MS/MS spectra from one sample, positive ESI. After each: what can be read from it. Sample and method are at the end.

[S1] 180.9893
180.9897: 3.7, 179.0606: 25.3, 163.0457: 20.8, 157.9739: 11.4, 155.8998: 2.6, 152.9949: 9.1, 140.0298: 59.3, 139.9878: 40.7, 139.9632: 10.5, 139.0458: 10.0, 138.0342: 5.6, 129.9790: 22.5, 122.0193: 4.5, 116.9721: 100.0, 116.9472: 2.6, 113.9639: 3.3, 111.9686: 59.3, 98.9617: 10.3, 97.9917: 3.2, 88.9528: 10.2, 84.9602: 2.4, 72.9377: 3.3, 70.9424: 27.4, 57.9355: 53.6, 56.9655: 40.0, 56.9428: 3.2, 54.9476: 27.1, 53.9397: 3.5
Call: Reads as inorganic or metal-containing ion. Eluted at 22.1 min.

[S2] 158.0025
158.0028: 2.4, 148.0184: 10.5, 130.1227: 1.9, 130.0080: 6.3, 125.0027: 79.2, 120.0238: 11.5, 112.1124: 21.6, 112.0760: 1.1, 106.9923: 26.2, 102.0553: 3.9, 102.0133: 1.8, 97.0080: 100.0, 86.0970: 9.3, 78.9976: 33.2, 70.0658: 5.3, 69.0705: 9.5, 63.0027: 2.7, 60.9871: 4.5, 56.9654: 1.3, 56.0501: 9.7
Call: No formula scored well. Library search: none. Eluted at 22.1 min.

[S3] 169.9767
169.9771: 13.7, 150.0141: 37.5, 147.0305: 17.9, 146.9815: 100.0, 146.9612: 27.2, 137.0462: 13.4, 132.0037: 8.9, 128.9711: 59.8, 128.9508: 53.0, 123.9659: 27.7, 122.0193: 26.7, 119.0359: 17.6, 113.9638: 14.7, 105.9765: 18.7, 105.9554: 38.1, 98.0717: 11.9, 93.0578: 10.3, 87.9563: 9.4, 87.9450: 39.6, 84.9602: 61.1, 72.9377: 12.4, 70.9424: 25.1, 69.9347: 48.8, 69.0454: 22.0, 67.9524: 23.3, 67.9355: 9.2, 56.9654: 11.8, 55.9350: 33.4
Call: Reads as inorganic or metal-containing ion. Eluted at 22.1 min.

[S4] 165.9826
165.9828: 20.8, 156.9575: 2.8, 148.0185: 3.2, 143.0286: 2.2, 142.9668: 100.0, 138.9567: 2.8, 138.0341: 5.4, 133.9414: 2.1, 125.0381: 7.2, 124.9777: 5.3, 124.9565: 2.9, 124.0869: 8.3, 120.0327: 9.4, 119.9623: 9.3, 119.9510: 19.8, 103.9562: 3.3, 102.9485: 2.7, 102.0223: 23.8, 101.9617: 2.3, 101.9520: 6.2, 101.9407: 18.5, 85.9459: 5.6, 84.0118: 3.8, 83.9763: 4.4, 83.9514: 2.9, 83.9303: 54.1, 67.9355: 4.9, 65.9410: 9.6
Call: Reads as inorganic or metal-containing ion. Eluted at 22.1 min.

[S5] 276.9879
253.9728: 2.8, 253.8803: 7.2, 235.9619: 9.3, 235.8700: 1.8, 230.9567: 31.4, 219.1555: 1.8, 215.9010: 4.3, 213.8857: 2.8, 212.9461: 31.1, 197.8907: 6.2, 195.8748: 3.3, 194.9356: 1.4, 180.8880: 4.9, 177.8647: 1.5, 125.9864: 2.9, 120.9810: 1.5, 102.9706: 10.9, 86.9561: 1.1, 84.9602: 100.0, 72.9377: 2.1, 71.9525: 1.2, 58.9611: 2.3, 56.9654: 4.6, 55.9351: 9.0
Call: Reads as inorganic or metal-containing ion. Eluted at 22.1 min.

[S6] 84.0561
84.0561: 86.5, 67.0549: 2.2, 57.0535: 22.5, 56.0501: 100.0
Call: Likely formula C3H5N3 ([M+H]+, ion C3H6N3+). Eluted at 22.1 min.

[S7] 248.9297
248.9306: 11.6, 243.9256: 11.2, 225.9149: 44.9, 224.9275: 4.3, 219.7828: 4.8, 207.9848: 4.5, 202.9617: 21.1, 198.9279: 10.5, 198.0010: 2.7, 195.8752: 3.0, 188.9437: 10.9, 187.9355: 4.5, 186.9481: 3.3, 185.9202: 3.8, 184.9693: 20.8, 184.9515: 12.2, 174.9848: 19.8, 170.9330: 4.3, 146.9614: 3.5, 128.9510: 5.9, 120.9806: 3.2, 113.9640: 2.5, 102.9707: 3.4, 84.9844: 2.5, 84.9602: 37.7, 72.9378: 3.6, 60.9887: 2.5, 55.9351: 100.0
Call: Reads as inorganic or metal-containing ion. Eluted at 22.1 min.

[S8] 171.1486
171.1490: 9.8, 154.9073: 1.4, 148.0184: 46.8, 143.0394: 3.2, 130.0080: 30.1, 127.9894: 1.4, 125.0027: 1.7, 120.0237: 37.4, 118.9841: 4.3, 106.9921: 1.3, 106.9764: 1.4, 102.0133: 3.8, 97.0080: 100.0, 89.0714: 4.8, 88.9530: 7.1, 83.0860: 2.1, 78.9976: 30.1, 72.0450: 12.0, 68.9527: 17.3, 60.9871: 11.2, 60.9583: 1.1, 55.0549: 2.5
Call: Ion formula C9H19N2O+; adduct and structure open. A better scan would help confirm this. Some main peaks are unassigned, so the spectrum may be mixed. Eluted at 22.1 min.

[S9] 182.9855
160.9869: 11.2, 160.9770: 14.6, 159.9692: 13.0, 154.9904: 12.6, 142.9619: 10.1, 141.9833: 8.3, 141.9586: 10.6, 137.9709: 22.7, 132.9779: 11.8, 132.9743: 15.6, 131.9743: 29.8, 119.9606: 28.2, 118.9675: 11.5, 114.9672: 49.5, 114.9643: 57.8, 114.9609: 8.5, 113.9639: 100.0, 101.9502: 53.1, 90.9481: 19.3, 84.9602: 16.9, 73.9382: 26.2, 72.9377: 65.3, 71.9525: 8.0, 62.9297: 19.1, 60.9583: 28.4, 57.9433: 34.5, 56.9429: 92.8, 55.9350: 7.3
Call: Reads as inorganic or metal-containing ion. Eluted at 22.1 min.

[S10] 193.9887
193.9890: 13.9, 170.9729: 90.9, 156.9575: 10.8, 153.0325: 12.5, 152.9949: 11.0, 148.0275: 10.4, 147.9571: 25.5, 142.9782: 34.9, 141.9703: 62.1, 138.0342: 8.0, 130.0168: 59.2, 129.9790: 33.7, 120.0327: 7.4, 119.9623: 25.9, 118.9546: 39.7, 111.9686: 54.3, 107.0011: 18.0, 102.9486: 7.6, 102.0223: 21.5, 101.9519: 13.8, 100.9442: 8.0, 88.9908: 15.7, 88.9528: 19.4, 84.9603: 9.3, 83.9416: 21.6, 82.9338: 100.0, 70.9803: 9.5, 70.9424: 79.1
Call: Reads as inorganic or metal-containing ion. Eluted at 22.1 min.

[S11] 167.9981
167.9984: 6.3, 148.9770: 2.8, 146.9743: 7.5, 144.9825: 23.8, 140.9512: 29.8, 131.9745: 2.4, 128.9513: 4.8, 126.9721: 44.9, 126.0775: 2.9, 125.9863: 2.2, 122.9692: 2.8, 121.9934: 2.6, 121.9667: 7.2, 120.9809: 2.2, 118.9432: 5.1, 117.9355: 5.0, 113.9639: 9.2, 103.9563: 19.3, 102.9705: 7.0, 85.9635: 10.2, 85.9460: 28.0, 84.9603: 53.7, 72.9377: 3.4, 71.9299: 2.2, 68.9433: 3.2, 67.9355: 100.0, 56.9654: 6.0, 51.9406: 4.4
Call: Reads as inorganic or metal-containing ion. Eluted at 22.2 min.

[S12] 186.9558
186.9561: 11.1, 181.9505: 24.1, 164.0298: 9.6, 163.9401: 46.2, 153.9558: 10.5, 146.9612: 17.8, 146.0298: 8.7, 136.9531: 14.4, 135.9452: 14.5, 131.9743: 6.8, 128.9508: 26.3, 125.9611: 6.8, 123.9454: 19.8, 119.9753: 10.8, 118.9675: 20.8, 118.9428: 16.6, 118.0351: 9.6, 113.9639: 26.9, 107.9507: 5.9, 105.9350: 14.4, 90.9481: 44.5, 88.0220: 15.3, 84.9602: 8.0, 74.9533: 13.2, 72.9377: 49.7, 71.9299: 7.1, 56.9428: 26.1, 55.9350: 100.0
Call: Reads as inorganic or metal-containing ion. Eluted at 22.2 min.

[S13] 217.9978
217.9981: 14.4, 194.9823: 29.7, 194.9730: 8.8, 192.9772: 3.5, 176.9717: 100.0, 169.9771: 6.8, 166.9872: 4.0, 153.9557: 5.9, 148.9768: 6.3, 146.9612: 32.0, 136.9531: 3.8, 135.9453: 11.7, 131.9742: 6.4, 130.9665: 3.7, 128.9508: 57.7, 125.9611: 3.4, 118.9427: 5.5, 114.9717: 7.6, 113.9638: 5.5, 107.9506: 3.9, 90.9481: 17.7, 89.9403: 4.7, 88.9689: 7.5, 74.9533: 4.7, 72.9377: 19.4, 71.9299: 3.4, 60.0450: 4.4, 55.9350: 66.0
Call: Reads as inorganic or metal-containing ion. Eluted at 22.2 min.

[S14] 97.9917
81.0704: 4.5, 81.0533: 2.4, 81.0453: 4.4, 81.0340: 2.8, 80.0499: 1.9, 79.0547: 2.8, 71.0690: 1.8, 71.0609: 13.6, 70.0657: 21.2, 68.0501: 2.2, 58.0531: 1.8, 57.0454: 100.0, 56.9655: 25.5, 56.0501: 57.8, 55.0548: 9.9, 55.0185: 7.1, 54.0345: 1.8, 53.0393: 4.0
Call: No formula scored well. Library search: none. Eluted at 22.2 min.

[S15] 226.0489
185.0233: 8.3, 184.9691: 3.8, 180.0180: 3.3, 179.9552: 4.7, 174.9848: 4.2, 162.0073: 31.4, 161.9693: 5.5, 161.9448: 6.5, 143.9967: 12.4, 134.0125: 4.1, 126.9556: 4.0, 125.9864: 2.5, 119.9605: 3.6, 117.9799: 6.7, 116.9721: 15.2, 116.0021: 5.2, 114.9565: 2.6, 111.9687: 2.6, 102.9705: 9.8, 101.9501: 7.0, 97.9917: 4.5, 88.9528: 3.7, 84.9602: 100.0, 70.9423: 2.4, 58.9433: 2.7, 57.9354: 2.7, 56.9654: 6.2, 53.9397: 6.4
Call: Reads as inorganic or metal-containing ion. Eluted at 22.2 min.

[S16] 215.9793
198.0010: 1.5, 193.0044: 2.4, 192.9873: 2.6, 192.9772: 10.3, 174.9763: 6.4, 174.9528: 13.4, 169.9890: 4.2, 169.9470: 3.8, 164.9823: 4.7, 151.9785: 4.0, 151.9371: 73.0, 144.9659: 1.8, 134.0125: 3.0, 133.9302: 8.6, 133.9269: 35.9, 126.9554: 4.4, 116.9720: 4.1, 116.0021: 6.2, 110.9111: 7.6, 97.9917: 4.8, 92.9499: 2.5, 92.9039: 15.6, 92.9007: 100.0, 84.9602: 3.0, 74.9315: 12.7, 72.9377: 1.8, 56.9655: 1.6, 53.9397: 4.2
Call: Reads as inorganic or metal-containing ion. Eluted at 22.2 min.

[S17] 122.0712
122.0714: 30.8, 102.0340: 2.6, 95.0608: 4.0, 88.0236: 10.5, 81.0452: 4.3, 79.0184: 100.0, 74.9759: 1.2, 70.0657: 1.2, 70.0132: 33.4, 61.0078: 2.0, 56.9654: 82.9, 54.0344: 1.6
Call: Ion formula C6H8N3+; adduct and structure open. A better scan would help confirm this. Some main peaks are unassigned, so the spectrum may be mixed. Eluted at 22.3 min.

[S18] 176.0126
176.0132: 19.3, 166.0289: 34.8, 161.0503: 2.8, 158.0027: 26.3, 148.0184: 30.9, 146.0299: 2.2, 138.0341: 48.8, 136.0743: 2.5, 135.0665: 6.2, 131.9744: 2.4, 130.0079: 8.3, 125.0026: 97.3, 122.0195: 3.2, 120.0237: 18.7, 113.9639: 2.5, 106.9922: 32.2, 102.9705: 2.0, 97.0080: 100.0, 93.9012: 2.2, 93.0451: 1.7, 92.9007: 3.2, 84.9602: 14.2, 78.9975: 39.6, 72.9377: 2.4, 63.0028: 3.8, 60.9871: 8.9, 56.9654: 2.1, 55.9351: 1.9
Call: Losses from the precursor: H2O to 158.0027, CO to 148.0184. No formula scored well. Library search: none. Eluted at 22.3 min.

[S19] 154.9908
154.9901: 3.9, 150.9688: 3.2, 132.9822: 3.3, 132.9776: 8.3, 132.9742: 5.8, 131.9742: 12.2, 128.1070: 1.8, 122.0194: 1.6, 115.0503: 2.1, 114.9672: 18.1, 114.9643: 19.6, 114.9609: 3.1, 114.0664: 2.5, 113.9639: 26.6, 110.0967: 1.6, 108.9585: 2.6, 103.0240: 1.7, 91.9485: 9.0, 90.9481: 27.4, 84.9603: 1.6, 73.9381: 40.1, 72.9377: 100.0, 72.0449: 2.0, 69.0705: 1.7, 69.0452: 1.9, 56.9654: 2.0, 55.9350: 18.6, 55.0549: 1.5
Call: Reads as inorganic or metal-containing ion. Eluted at 22.3 min.

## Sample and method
Organism: Arabidopsis thaliana
MS platform: Q Exactive
Extract: methanol-water (1:1)
Time: 0 h after wounding
Treatment: wounding
Method: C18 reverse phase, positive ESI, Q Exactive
Material: leaves
Setting: far-red enriched light
Genotype: sulfotransferase 2a mutant
Title: Athaliana WT mutant 0-6h positive mode
Accession: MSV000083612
